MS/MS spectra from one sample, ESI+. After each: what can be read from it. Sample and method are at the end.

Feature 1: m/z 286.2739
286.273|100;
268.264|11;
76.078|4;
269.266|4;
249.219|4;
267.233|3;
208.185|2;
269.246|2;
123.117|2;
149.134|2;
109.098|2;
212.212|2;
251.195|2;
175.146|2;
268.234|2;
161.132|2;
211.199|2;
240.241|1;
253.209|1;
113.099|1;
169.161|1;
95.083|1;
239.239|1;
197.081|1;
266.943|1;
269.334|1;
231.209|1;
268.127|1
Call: C17H36NO2+; most likely C17H35NO2 as [M+H]+. No structure assigned. RT = 6.3 min

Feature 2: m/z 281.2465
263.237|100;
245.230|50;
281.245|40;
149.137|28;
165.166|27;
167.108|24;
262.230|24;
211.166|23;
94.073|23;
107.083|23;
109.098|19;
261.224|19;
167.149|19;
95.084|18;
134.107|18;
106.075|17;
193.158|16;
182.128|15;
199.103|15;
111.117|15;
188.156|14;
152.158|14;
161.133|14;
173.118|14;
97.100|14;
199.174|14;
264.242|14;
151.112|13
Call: Ion formula C18H33O2+; adduct and structure open. RT = 6.3 min

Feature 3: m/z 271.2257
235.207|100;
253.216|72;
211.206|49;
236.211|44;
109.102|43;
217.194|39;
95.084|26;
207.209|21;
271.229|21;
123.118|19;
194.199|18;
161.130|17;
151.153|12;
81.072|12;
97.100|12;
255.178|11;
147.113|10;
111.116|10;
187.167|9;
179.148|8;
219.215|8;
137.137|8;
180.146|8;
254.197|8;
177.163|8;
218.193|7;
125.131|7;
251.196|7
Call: Ion formula C16H31O3+; adduct and structure open. A better scan would help confirm this. RT = 6.3 min.
Fragment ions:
- 271.229 C16H31O3+ (precursor)
- 253.216 C16H29O2+ loss of H2O
- 235.207 C16H27O+ loss of 2 H2O
- 217.194 C16H25+ loss of 3 H2O
- 211.206 C14H27O+ loss of C2H4O2
- 207.209 C15H27+ loss of CH2O2 + H2O
- 177.163 C13H21+ loss of C3H10O3
- 123.118 C9H15+ loss of C7H16O3
- 111.116 C8H15+ loss of C8H16O3
- 97.100 C7H13+ loss of C9H18O3
- 95.084 C7H11+ loss of C9H20O3

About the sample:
Organism or sample type: Homo sapiens
MS platform: maXis
Study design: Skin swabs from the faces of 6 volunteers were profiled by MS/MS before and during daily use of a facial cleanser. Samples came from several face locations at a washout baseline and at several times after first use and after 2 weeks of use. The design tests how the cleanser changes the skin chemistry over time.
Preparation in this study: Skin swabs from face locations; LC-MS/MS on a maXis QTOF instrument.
Material: facial skin swab
Time: day 1, 24 hours after first use
Treatment: Colgate facial cleanser
Data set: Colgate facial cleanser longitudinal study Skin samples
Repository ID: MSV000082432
